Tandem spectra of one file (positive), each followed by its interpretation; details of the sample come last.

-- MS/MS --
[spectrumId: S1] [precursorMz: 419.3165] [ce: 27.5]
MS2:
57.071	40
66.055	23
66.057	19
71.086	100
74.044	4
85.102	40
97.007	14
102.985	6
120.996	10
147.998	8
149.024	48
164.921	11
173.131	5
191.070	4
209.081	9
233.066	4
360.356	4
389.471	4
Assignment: Ion formula probably C26H43O4+. This ion alone may not settle the call. Retention 480 s.
Peak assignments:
m/z 57.071 C4H9+
m/z 71.086 C5H11+
m/z 85.102 C6H13+
m/z 149.024 C8H5O3+
m/z 191.070 C11H11O3+
m/z 209.081 C11H13O4+

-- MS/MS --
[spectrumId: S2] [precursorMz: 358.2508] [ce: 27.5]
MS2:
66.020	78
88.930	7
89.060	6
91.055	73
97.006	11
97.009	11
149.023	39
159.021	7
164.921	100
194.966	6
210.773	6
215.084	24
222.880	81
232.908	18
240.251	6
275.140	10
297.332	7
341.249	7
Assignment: Fragments with one fitting formula: 91.055 C7H7+, 89.060 C4H9O2+. Often a marker: 91.055 (benzyl or tropylium); isomers are possible. The spectrum may be mixed. Retention 480 s.

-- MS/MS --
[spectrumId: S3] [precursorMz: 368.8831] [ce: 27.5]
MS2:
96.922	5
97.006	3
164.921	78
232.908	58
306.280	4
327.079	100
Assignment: Likely inorganic or metal-containing ion. The spectrum may be mixed. Retention 481 s.

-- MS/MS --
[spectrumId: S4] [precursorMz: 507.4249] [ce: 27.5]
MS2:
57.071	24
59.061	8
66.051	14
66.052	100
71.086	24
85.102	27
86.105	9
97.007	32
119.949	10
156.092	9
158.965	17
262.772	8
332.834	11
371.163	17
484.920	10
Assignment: The ion is C31H56NO4+. The selected precursor is its M+1 isotope peak. Retention 481 s.

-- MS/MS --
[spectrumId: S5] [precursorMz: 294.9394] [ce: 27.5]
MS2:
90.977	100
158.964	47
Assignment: Likely inorganic or metal-containing ion. Retention 482 s.

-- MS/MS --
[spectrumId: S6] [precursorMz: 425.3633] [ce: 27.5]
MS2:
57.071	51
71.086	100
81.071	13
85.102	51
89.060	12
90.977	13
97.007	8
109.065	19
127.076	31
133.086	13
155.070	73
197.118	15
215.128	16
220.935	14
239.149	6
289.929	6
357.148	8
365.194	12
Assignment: [M+H]+ of C26H48O4, probably DINCH, CC(C)CCCCCCOC(=O)C1CCCCC1C(=O)OCCCCCCC(C)C. Likely class: Fatty Acyls. Retention 482 s.
Possible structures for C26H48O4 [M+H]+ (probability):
DINCH, CC(C)CCCCCCOC(=O)C1CCCCC1C(=O)OCCCCCCC(C)C 0.80
none of these 0.20
Peak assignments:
m/z 57.071 C4H9+ (*CC(C)C)
m/z 71.086 C5H11+ (*CCC(C)C)
m/z 81.071 C6H9+
m/z 85.102 C6H13+ (*CCCC(C)C)
m/z 109.065 C7H9O+
m/z 127.076 C7H11O2+
m/z 155.070 C8H11O3+
m/z 197.118 C11H17O3+
m/z 215.128 C11H19O4+

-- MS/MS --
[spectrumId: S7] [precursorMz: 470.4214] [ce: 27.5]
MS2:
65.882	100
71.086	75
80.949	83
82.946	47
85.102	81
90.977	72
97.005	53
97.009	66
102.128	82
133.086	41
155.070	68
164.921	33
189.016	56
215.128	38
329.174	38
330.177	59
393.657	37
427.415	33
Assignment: Ion formula probably C28H56NO4+. The spectrum may be mixed. Retention 483 s.

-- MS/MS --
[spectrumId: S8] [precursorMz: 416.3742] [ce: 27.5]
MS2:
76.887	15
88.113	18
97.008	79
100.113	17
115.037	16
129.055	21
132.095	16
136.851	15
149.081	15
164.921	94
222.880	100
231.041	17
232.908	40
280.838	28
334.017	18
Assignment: Ion formula probably C24H50NO4+. A better scan would help confirm this. Some main peaks are unassigned, so the spectrum may be mixed. Retention 483 s.

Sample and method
Organism or sample type: Homo sapiens
Instrument: Thermo Q Exactive Orbitrap
Strain: TERT-hWA
Method: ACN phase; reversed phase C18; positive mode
Treatment: adipogenic differentiation cocktail
Extract: ACN phase
Material: Adipocyte spheroids
Time: day 0
Project: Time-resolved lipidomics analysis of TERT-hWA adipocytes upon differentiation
